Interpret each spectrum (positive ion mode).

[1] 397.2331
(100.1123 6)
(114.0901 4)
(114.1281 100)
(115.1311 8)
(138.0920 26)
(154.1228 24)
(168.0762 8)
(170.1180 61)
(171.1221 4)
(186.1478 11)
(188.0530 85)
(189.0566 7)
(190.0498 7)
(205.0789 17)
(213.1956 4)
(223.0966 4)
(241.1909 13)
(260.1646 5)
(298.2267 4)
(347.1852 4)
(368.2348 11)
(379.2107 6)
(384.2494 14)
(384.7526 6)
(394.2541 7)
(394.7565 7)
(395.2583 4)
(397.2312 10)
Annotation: Low-mass fragments fit 170.1180 C9H16NO2+, 168.0762 C7H10N3O2+, 138.0920 C8H12NO+, 114.1281 C7H16N+, 100.1123 C6H14N+. RT 3.0 min.

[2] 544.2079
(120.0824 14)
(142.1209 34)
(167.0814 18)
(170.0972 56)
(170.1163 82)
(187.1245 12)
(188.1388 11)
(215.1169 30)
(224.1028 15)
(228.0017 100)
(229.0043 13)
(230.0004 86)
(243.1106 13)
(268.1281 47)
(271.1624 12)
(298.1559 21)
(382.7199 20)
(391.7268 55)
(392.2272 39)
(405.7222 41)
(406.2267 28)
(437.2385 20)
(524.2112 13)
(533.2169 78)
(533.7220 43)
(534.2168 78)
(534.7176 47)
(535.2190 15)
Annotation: Low-mass fragments fit 170.0972 C12H12N+. RT 3.4 min.

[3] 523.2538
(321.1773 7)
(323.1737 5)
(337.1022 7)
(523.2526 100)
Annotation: Best ion formula, uncertain: C26H36N4NaO6+. RT 7.0 min.

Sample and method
Species: Cyanobacteria
MS platform: maXis
Data set: Cyanobacteria Plate 32 33 34
Keywords: cyanobacterial extracts
MassIVE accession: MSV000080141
